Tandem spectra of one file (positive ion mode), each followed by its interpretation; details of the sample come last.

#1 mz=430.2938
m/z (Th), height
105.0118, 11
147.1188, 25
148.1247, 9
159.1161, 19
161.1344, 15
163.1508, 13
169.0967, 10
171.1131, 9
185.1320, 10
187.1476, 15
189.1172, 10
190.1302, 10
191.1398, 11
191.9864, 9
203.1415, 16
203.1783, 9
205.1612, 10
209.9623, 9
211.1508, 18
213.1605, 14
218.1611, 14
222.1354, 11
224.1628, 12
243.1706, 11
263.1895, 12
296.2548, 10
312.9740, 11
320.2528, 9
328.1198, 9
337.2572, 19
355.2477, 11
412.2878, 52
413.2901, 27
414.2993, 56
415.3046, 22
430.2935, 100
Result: Best ion formula, uncertain: C26H40NO4+. This scan alone may not settle the call. Eluted at 4.1 min.

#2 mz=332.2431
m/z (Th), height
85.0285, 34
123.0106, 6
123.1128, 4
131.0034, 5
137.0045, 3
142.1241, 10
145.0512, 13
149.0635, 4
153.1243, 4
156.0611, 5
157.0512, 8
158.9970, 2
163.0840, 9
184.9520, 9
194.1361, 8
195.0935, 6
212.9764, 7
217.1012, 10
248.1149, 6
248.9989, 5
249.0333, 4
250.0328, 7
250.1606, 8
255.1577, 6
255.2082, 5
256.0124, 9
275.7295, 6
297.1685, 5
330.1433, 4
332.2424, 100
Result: Best ion formula, uncertain: C17H34NO5+. Eluted at 3.8 min.

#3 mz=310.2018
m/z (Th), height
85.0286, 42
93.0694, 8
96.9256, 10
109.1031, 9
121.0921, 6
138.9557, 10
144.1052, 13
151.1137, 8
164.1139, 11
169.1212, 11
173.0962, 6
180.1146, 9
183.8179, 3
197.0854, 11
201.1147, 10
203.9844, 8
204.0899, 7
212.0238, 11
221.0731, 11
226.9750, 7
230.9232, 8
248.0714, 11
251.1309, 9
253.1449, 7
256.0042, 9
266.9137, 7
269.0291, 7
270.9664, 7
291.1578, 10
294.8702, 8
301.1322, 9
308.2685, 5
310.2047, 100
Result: By mass alone: 93.0694 C7H9+, 85.0286 C4H5O2+. Eluted at 3.8 min.

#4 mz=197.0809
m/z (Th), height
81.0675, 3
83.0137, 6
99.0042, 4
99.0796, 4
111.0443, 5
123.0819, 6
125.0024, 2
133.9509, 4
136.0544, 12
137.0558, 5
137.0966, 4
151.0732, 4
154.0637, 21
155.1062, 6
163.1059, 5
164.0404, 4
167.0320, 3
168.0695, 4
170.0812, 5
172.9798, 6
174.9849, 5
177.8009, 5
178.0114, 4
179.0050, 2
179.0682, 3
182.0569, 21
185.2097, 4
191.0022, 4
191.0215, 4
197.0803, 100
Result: Best ion formula, uncertain: C10H13O4+. Eluted at 4.0 min.

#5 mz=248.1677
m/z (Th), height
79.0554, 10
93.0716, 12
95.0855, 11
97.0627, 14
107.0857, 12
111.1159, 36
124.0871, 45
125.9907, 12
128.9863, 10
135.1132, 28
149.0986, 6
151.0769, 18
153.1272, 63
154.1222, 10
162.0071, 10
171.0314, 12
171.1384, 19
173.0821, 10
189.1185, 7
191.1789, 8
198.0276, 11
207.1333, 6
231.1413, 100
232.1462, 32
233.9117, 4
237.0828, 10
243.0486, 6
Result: Best ion formula, uncertain: C12H26NO2S+. This scan alone may not settle the call. Eluted at 4.1 min.
Peaks:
231.1413 = C12H23O2S+ (loss of NH3)
171.1384 = C10H19O2+ (loss of C2H7NS)
154.1222 = C9H16NO+ (loss of C3H10OS)
153.1272 = C10H17O+ (loss of C2H9NOS)
149.0986 = C7H17OS+ (loss of C5H9NO)
111.1159 = C8H15+
107.0857 = C8H11+
95.0855 = C7H11+

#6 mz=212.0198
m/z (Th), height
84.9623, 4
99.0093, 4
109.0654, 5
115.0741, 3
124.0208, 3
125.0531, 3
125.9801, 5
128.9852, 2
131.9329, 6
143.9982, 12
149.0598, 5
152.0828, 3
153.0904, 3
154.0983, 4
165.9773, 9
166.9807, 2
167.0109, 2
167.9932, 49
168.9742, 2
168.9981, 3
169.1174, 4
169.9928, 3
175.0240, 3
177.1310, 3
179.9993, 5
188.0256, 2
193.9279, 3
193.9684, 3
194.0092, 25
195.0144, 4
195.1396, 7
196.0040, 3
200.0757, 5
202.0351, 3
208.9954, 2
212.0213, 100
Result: Formula candidates: C9H10NOS2+ 0.62. The first would be C9H9NOS2 as [M+H]+. Assuming C9H10NOS2+: main product ions: 194.0092 C9H8NS2+, 167.9932 C7H6NS2+, 165.9773 C7H4NS2+, 124.0208 C6H6NS+, 109.0654 C7H9O+. Losses from the precursor: H2O to 194.0092, C2H6O to 165.9773. Eluted at 3.9 min.

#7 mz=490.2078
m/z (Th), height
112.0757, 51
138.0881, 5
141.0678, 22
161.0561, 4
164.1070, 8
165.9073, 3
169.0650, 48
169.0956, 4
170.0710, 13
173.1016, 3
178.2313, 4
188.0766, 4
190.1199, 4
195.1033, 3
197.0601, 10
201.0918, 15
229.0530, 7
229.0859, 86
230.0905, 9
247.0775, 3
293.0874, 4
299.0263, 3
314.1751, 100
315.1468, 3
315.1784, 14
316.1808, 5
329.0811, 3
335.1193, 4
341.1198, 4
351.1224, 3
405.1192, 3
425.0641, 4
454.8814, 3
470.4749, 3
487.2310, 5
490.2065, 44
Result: Ion C25H32NO9+, likely [M+H]+ of C25H31NO9; structure open. Eluted at 4.2 min.
Structure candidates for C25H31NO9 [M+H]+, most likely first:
15% COc1cc(C=CC=CC=CC(=O)N2CCCCC2)ccc1OC1OC(C(=O)O)C(O)C(O)C1O (in silico)
85% other
Peaks:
490.2065 = precursor
314.1751 = C19H24NO3+
229.0859 = C14H13O3+
197.0601 = C13H9O2+
169.0650 = C12H9O+
164.1070 = C10H14NO+
112.0757 = C6H10NO+

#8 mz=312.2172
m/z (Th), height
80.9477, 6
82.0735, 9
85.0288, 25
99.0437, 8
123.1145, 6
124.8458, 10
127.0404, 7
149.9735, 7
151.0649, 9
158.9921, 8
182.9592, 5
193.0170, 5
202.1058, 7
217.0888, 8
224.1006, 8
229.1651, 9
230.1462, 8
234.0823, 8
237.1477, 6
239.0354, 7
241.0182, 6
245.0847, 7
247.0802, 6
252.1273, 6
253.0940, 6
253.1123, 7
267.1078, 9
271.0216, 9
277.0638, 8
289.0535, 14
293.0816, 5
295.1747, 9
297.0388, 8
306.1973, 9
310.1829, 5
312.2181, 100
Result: Best ion formula, uncertain: C17H30NO4+. Eluted at 4.1 min.

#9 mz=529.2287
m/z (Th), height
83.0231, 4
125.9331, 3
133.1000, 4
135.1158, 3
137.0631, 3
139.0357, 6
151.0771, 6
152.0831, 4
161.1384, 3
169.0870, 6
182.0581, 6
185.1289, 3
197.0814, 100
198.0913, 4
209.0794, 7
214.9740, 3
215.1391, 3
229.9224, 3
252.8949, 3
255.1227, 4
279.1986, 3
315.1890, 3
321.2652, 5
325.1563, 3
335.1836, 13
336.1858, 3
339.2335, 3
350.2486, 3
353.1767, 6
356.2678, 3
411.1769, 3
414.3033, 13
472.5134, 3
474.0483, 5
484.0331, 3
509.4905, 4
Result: Best ion formula, uncertain: C25H37O12+. This ion alone may not settle the call. Eluted at 4.1 min.
Peaks:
335.1836 = C19H27O5+
255.1227 = C13H19O5+
197.0814 = C10H13O4+
133.1000 = C10H13+

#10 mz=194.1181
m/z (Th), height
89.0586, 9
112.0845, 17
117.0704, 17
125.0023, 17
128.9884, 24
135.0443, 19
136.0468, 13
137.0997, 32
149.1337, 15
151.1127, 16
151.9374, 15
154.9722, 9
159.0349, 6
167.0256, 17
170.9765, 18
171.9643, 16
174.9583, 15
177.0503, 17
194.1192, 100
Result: Losses from the precursor: HNCO to 151.1127, C3H9N to 135.0443. Eluted at 3.8 min.

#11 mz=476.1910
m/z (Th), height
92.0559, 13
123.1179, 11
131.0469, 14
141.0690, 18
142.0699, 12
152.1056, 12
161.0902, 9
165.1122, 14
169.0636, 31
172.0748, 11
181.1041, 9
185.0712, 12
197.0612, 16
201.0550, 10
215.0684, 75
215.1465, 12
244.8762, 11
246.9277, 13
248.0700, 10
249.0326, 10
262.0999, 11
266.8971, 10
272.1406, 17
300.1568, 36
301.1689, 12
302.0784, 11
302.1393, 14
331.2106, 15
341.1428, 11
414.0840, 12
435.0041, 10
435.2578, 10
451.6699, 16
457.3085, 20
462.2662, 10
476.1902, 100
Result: Best ion formula, uncertain: C24H30NO9+. This scan alone may not settle the call. Eluted at 3.8 min.

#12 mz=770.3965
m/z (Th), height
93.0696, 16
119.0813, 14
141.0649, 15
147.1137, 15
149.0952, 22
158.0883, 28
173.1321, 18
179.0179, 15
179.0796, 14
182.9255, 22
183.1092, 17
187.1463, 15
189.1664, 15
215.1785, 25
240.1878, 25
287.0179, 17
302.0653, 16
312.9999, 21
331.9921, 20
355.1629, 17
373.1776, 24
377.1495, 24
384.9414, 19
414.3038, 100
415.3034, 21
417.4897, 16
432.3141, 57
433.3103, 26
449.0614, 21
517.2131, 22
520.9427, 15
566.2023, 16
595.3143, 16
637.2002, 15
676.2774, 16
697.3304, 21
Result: Best ion formula, uncertain: C38H60NO15+. This scan alone may not settle the call. Eluted at 4.1 min.

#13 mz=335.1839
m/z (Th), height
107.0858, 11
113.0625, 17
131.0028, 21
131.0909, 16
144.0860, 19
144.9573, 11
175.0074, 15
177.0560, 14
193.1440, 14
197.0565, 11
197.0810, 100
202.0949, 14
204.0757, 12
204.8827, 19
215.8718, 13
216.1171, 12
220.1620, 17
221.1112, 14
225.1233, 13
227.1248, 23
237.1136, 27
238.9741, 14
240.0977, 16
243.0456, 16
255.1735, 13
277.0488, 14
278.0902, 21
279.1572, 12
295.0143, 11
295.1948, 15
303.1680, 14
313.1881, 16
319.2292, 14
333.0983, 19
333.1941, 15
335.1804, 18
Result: Best ion formula, uncertain: C19H27O5+. This scan alone may not settle the call. Much of the strong signal is not assigned to this ion. Eluted at 4.0 min.

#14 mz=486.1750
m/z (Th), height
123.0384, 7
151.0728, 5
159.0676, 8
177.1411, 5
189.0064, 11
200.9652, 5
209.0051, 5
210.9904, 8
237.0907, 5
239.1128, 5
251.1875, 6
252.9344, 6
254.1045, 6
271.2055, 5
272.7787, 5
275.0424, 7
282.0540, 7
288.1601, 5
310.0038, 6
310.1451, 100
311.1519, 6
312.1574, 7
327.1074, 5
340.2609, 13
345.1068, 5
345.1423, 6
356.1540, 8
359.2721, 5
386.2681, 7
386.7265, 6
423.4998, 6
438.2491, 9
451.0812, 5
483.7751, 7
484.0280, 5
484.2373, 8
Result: Best ion formula, uncertain: C23H29NNaO9+. This ion alone may not settle the call. Eluted at 3.8 min.

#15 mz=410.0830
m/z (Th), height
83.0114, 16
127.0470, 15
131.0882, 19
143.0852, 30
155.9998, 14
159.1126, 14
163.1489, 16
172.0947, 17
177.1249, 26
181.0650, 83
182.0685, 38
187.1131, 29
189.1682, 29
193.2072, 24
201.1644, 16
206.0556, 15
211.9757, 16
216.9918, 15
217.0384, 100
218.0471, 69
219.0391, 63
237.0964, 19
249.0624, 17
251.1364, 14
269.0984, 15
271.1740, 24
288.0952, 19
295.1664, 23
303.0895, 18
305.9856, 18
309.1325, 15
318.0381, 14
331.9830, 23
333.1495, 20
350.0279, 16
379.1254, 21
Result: By mass alone: 159.1126 C7H15N2O2+, 143.0852 C11H11+. Eluted at 4.1 min.

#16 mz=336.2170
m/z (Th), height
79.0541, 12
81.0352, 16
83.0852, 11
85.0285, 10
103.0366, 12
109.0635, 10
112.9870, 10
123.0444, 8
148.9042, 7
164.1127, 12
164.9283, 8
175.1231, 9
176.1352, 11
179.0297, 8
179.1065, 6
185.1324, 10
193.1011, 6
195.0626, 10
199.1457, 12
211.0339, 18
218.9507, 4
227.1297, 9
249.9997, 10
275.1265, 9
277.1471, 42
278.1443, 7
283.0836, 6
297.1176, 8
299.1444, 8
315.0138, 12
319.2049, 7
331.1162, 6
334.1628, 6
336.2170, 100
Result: Ion formula C19H30NO4+; adduct and structure open. This scan alone may not settle the call. Eluted at 3.9 min.

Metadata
Source: Homo sapiens
MS platform: maXis 4G
Preparation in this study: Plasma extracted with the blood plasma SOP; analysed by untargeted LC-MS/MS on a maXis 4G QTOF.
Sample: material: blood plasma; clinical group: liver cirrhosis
Dataset: Nobel twin study blood plasma
Accession: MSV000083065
